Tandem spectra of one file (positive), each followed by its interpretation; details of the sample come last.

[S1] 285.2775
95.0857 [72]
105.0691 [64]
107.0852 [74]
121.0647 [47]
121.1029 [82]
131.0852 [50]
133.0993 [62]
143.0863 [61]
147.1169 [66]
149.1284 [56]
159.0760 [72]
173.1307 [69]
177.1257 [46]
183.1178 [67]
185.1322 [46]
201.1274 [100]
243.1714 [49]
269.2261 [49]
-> Tentative composition C18H37O2+. This scan alone may not settle the call. tR 888 s.

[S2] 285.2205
105.0717 [7] "C8H9+"
135.1189 [11]
143.0840 [15] "C11H11+"
149.1341 [15] "C11H17+"
157.1008 [11] "C12H13+"
159.0758 [8]
159.1137 [10]
160.0854 [7]
171.1197 [7]
173.1315 [9] "C13H17+"
175.1132 [10] "C12H15O+"
199.1128 [10] "C14H15O+ loss of C6H14"
201.1252 [7] "C14H17O+ loss of C6H12"
213.1650 [9] "C16H21+ loss of C4H8O"
215.1437 [7] "C15H19O+ loss of C5H10"
242.1651 [8]
269.2239 [7]
285.2195 [100] "C20H29O+ (precursor)"
-> Tentative composition C20H29O+. tR 890 s.

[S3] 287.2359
109.0999 [14] "C8H13+"
121.1006 [13] "C9H13+"
135.1171 [19] "C10H15+"
145.1020 [14] "C11H13+"
147.1154 [29] "C11H15+"
149.1295 [15]
157.0993 [15]
159.1139 [17]
161.0947 [30] "C11H13O+"
163.1109 [17] "C11H15O+"
165.1288 [15] "C11H17O+"
171.1153 [21] "C13H15+"
185.1304 [13]
229.1942 [15] "C17H25+ loss of C3H6O"
231.1745 [16] "C16H23O+ loss of C4H8"
269.2242 [22] "C20H29+ loss of H2O"
285.2178 [64]
287.2361 [100] "C20H31O+ (precursor)"
-> The ion is C20H31O+. tR 894 s.

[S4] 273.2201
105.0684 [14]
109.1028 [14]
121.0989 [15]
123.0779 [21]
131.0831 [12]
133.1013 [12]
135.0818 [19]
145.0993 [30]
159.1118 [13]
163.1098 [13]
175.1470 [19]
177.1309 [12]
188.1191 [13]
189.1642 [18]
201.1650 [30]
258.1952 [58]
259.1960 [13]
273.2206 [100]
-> Tentative composition C19H29O+. tR 899 s.

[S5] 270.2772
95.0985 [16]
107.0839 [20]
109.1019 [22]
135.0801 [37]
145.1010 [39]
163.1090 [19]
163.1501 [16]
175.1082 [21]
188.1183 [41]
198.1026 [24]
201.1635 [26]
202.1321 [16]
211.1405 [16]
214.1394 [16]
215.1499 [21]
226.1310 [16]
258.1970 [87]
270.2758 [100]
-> No annotation. tR 900 s.

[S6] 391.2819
91.0564 [9]
129.0573 [8]
133.1058 [10]
149.0225 [100] "C8H5O3+"
150.0278 [12]
173.1316 [10] "C13H17+"
174.9910 [9]
274.0446 [10]
303.1535 [10]
329.2366 [8]
335.2910 [8] "C22H39O2+ loss of C2O2"
349.2287 [9]
353.1723 [8]
371.2423 [10]
389.1944 [11]
389.2519 [11]
389.2865 [9]
389.3360 [9]
-> Ion C24H39O4+, likely [M+H]+ of C24H38O4; structure open. This scan alone may not settle the call. tR 907 s.
Possible structures for C24H38O4 [M+H]+ (probability): 0.06 2-(8-butyldodecoxycarbonyl)benzoic acid, CCCCC(CCCC)CCCCCCCOC(=O)c1ccccc1C(=O)O | 0.04 Dioctyl Phthalate, CCCCCCCCOC(=O)c1ccccc1C(=O)OCCCCCCCC | 0.03 2-hexadecoxycarbonylbenzoic acid, CCCCCCCCCCCCCCCCOC(=O)c1ccccc1C(=O)O | 0.87 other

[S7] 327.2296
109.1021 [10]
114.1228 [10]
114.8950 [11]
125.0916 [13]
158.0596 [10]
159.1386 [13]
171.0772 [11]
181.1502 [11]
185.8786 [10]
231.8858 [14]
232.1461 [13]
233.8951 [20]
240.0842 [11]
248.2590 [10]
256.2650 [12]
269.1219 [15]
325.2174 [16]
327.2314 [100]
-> Low-mass fragments fit 109.1021 C8H13+. tR 912 s.

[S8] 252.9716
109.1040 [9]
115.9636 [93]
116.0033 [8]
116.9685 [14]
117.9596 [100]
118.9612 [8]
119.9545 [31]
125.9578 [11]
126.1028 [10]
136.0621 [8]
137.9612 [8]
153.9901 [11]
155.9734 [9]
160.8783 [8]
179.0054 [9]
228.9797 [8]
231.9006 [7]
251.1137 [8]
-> Reads as inorganic or metal-containing ion. This scan alone may not settle the call. tR 957 s.

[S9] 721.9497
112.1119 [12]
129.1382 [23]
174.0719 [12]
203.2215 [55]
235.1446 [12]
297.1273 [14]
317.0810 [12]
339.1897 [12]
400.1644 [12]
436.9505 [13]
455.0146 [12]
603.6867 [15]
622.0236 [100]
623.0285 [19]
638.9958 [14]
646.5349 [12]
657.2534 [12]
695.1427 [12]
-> Low-mass fragments fit 129.1382 C7H17N2+, 112.1119 C7H14N+. tR 1003 s.

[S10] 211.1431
98.0592 [27] "C5H8NO+"
107.0602 [14] "C6H7N2+"
113.0703 [11] "C5H9N2O+ loss of C6H10O"
114.0912 [65] "C6H12NO+ loss of C5H7NO"
114.9672 [11]
127.0832 [18]
127.1271 [11]
133.0990 [11] "C5H13N2O2+ loss of C6H6"
138.1270 [74] "C9H16N+ loss of C2H3NO2"
151.0076 [11]
154.0743 [100]
155.0803 [21]
155.1540 [17] "C9H19N2+ loss of C2O2"
183.1490 [31] "C10H19N2O+ loss of CO"
185.1364 [15]
194.0833 [13]
206.9363 [12]
211.1444 [65] "C11H19N2O2+ (precursor)"
-> [M+H]+ of C11H18N2O2; a weak lead is Cyclo(proline-leucine), CC(C)CC1NC(=O)C2CCCN2C1=O or something close to it. Likely class: Carboxylic acids and derivatives. tR 1028 s.
Possible structures for C11H18N2O2 [M+H]+ (probability): 0.56 Cyclo(proline-leucine), CC(C)CC1NC(=O)C2CCCN2C1=O | 0.44 other

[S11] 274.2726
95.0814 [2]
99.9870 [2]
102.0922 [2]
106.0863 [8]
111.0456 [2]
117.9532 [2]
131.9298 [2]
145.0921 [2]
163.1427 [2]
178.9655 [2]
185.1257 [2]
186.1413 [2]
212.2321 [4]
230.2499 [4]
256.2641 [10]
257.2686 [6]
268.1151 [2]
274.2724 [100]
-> Tentative composition C16H36NO2+. tR 1079 s.

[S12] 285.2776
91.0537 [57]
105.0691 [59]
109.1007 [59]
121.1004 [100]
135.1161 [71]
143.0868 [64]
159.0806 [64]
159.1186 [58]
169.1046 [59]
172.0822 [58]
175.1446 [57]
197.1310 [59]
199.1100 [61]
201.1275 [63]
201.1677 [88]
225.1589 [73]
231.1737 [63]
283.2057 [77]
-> Tentative composition C18H37O2+. This scan alone may not settle the call. tR 1129 s.

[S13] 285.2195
107.0850 [6] "C8H11+"
121.1004 [7] "C9H13+"
131.0826 [5]
133.1020 [8] "C10H13+"
143.0864 [6] "C11H11+"
147.1140 [8]
159.0838 [8]
161.0948 [7] "C11H13O+"
173.0965 [6] "C12H13O+"
173.1313 [6] "C13H17+"
175.1105 [6] "C12H15O+"
177.1263 [9] "C12H17O+"
187.1116 [6] "C13H15O+ loss of C7H14"
197.1338 [5] "C15H17+ loss of C5H12O"
201.1277 [8] "C14H17O+ loss of C6H12"
213.1283 [5] "C15H17O+ loss of C5H12"
229.1556 [6]
285.2198 [100] "C20H29O+ (precursor)"
-> Tentative composition C20H29O+. tR 1130 s.

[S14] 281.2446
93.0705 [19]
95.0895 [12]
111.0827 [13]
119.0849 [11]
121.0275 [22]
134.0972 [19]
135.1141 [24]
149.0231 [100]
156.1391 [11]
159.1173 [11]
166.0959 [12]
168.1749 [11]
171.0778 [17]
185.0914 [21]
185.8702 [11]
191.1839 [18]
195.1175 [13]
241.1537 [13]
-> Unknown. tR 1132 s.

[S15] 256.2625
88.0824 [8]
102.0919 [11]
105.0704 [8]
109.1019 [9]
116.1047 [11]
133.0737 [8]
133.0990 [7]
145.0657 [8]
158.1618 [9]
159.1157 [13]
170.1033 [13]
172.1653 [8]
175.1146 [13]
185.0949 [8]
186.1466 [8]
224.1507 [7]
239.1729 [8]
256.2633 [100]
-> Tentative composition C16H34NO+. This scan alone may not settle the call. tR 1134 s.

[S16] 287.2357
107.0850 [18] "C8H11+"
119.0856 [12] "C9H11+"
131.0866 [13] "C10H11+"
135.1176 [11] "C10H15+"
143.0850 [16] "C11H11+"
145.1003 [13] "C11H13+"
147.1181 [24] "C11H15+"
157.0993 [10]
161.0962 [36] "C11H13O+"
161.1322 [11] "C12H17+"
173.1317 [11] "C13H17+"
187.1471 [22] "C14H19+"
217.1583 [10] "C15H21O+ loss of C5H10"
227.1772 [11] "C17H23+ loss of C3H8O"
231.1792 [11]
269.2234 [14] "C20H29+ loss of H2O"
285.2203 [73]
287.2344 [100] "C20H31O+ (precursor)"
-> The ion is C20H31O+. tR 1134 s.

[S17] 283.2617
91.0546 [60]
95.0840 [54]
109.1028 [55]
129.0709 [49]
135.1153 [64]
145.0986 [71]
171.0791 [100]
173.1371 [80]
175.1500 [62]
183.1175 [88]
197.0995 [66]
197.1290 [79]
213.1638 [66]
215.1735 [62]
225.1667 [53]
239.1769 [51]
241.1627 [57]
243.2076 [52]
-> Tentative composition C18H35O2+. This scan alone may not settle the call. Much of the strong signal is not assigned to this ion. tR 1134 s.

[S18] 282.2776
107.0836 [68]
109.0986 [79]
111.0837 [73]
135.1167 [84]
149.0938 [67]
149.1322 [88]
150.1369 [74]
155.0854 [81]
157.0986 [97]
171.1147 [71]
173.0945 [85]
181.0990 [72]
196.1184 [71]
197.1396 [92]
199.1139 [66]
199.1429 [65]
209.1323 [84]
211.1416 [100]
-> Tentative composition C18H36NO+. This scan alone may not settle the call. Much of the strong signal is not assigned to this ion. tR 1136 s.

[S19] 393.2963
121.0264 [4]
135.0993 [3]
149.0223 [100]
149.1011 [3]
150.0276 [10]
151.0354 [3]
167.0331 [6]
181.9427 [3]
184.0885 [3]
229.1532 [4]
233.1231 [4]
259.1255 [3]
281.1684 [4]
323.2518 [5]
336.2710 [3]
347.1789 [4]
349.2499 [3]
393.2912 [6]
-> Tentative composition C22H42NaO4+. This scan alone may not settle the call. tR 1141 s.

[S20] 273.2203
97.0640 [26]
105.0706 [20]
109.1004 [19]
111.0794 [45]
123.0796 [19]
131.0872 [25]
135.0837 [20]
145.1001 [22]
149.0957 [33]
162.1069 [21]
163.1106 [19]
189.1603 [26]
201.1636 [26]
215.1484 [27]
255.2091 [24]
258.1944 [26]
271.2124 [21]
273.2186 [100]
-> The ion is C19H29O+. tR 1142 s.

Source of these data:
Instrument: maXis
Sample metadata: run type: blank
Dataset: Cave Bacteria Metabolic Profiling
